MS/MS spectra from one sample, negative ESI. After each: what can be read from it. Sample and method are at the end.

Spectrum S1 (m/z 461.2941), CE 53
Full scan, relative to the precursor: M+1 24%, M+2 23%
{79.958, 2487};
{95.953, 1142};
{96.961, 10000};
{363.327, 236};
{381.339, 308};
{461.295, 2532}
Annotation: Formula candidates: C24H45O6S- 0.15. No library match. tR 0.9 min.

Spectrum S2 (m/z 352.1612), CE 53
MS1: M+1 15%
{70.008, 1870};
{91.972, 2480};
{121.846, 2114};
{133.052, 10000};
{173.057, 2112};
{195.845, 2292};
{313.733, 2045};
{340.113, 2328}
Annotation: No confident formula. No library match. tR 1.8 min.

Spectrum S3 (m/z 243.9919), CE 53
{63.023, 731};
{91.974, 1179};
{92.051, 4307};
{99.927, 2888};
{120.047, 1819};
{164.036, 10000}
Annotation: C8H6NO6S-; most likely C8H7NO6S as [M-H]-. No structure assigned. (p = 0.71). tR 1.9 min.
Assigned peaks: m/z 63.023 C5H3-; m/z 92.051 C6H6N-; m/z 120.047 C7H6NO-; m/z 164.036 C8H6NO3- (SO3 lost)

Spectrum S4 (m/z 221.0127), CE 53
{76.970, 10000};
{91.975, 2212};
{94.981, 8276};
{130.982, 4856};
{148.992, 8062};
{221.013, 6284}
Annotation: Likely inorganic or metal-containing ion. (p = 0.80). tR 2.2 min.

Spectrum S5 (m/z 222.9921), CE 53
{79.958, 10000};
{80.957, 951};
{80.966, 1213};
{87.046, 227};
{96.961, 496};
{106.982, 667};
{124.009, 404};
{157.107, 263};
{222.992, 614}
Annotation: Likely inorganic or metal-containing ion. (p = 0.80). tR 2.4 min.

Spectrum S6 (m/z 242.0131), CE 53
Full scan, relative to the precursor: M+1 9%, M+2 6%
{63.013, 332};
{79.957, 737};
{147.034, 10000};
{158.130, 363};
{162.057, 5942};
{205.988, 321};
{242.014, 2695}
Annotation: C9H8NO5S-; most likely C9H9NO5S as [M-H]-. No structure assigned. A better scan would help confirm this. (p = 0.74). tR 2.7 min.
Assigned peaks: m/z 147.034 C8H5NO2-•; m/z 162.057 C9H8NO2- (SO3 lost); m/z 242.014 C9H8NO5S- precursor

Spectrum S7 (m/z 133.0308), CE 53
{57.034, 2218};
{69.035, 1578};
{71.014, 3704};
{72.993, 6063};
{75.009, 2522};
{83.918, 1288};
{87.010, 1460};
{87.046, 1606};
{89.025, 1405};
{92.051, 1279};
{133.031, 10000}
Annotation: No confident formula. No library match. The spectrum may be mixed. tR 2.9 min.

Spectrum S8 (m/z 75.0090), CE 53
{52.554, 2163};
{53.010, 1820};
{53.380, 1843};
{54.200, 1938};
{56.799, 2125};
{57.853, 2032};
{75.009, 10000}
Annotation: The ion is C2H3O3-. Possibly formed in the source. Some main peaks are unassigned, so the spectrum may be mixed. tR 4.1 min.

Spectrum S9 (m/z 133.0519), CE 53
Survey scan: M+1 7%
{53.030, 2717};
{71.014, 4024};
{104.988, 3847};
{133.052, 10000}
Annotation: Ion formula probably C6H5N4-. tR 4.3 min.

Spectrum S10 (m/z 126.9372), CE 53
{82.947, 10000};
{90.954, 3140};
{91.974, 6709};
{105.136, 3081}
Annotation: Likely inorganic or metal-containing ion. (p = 0.65). tR 4.5 min.

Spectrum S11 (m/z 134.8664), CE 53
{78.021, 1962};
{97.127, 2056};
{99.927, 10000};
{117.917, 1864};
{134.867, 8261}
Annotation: Likely inorganic or metal-containing ion. (p = 0.65) The spectrum may be mixed. tR 4.8 min.

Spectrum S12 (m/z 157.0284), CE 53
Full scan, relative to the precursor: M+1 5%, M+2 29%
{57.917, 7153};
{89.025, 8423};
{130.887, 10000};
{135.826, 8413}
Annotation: Likely inorganic or metal-containing ion. (p = 0.65). tR 5.2 min.

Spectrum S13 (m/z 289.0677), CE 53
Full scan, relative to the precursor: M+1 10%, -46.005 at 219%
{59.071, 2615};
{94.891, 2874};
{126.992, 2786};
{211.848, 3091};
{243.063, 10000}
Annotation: Ion formula probably C10H13N2O8-. (p = 0.51). tR 5.3 min.
Assigned peaks: m/z 126.992 C4HNO4-•; m/z 243.063 C9H11N2O6- (CH2O2 lost)

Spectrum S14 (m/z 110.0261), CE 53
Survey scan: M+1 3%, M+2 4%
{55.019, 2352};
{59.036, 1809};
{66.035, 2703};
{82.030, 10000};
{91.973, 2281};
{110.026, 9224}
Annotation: No confident formula. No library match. tR 5.5 min.

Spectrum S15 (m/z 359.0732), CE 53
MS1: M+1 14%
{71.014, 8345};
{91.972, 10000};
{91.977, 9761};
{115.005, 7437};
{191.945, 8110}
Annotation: Likely inorganic or metal-containing ion. (p = 0.65). tR 5.6 min.

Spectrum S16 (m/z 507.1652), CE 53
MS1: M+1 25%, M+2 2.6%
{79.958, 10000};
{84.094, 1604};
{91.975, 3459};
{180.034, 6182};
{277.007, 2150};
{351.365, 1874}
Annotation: Formula candidates: C20H31N2O11S- 0.22. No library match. tR 5.8 min.

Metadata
Source: Rattus norvegicus
MS platform: Thermo Q Exactive Orbitrap
Study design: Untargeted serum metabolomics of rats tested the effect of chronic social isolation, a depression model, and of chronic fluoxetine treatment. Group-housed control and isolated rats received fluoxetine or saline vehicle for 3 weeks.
Sample: health: control (group housed); time: 3 weeks treatment; treatment: fluoxetine; dose: 15 mg/kg/day; material: serum
Title: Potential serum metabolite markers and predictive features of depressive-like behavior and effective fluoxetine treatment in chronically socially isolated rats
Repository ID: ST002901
